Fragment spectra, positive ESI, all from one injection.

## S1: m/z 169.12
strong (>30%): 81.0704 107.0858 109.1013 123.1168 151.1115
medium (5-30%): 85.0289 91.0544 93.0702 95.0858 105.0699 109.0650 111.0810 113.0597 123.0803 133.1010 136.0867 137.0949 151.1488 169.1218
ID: Small ions: 111.0810 C7H11O+, 95.0858 C7H11+, 93.0702 C7H9+. No formula scored well. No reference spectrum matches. Retention time: 8 s.

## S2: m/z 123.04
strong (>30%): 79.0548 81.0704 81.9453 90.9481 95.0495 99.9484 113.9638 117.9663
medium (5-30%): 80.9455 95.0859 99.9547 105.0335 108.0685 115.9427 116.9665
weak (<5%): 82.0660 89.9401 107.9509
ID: No formula scored well. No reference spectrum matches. Retention time: 10 s.

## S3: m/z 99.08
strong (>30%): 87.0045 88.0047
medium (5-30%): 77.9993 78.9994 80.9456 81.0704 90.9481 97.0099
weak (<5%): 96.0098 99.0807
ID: Small ions: 81.0704 C6H9+. No formula scored well. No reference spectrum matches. Retention time: 10 s.

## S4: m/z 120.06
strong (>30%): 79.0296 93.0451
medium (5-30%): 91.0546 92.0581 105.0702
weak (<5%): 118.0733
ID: No formula scored well. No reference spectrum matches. Retention time: 9 s.

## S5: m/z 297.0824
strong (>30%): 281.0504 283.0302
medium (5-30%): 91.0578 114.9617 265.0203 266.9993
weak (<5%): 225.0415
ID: Reads as iron adduct ion (FeC10H25O4S+). Retention time: 9 s.

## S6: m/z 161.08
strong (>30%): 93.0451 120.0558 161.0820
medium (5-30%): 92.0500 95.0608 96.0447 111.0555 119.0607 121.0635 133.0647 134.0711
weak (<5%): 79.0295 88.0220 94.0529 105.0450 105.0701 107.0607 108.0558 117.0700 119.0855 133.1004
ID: Small ions: 96.0447 C5H6NO+, 95.0608 C5H7N2+, 92.0500 C6H6N+. No formula scored well. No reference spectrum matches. Retention time: 9 s.

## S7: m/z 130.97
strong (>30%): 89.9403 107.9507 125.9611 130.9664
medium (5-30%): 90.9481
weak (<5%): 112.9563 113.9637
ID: Reads as inorganic or metal-containing ion. Retention time: 12 s.

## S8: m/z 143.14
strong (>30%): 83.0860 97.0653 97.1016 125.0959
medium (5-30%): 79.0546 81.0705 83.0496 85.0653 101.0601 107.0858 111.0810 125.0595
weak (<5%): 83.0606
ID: No formula scored well. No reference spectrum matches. Retention time: 8 s.

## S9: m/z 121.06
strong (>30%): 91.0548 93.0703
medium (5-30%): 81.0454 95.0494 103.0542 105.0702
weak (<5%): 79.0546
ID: No formula scored well. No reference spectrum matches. Retention time: 9 s.

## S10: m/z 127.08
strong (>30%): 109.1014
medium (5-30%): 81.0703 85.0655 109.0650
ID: No formula scored well. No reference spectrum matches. Retention time: 9 s.

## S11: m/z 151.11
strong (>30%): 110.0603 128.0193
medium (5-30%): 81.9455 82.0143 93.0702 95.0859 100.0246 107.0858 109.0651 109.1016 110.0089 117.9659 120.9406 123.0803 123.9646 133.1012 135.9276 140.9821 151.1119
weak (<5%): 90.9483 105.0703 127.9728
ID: Small ions: 133.1012 C10H13+, 109.1016 C8H13+, 107.0858 C8H11+, 95.0859 C7H11+, 93.0702 C7H9+. No formula scored well. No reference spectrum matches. Retention time: 10 s.

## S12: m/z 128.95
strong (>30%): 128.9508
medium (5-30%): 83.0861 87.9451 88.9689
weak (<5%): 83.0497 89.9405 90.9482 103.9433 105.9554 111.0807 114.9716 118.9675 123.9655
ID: Reads as inorganic or metal-containing ion. Retention time: 12 s.

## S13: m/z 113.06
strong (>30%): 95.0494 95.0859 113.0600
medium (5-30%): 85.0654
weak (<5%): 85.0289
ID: Small ions: 95.0494 C6H7O+, 85.0654 C5H9O+. No formula scored well. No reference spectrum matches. Retention time: 6 s.

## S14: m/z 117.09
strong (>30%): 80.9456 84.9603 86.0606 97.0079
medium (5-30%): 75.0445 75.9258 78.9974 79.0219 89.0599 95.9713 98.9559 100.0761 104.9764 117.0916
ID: Small ions: 89.0599 C4H9O2+, 86.0606 C4H8NO+, 75.0445 C3H7O2+. No formula scored well. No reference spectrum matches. Retention time: 10 s.

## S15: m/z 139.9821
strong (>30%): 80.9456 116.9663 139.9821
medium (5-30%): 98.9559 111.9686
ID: Reads as inorganic or metal-containing ion. Retention time: 12 s.

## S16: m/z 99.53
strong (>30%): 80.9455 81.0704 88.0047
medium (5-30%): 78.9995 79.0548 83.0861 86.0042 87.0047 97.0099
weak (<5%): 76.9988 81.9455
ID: No formula scored well. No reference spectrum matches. Retention time: 12 s.

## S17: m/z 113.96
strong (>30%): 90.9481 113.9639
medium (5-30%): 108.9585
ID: Reads as inorganic or metal-containing ion. A better scan would help confirm this. Retention time: 12 s.

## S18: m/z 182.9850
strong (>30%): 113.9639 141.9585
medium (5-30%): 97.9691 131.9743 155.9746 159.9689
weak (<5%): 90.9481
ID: Reads as inorganic or metal-containing ion. Retention time: 11 s.

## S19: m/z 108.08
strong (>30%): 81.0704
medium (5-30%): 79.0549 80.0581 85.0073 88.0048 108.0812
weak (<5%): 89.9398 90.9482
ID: Small ions: 81.0704 C6H9+, 79.0549 C6H7+. No formula scored well. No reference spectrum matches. Retention time: 11 s.

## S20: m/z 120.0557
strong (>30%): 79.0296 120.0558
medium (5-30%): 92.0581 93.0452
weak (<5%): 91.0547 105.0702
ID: Small ions: 91.0547 C7H7+. No formula scored well. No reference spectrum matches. Retention time: 3 s.

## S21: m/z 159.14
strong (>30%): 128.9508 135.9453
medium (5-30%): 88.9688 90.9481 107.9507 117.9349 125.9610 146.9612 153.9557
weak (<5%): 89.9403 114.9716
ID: Reads as inorganic or metal-containing ion. Retention time: 10 s.

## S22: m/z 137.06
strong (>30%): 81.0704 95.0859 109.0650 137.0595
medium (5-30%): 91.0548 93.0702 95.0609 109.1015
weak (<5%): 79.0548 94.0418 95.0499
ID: Small ions: 95.0609 C5H7N2+, 93.0702 C7H9+, 91.0548 C7H7+, 81.0704 C6H9+. No formula scored well. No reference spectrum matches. Retention time: 6 s.

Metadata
MS platform: Q Exactive
Preparation in this study: 137 standards mixed equimolar at 10 uM, serial 1:10 dilutions to 100 pM; analysed on a Q Exactive, injected in triplicate on different days.
Sample: dose: 10 uM; run type: standard; material: mixture of 137 standard compounds; method: Q Exactive
Project: 137 Standarts QE No Background
Tags: Calibration Curve, 137 Standards
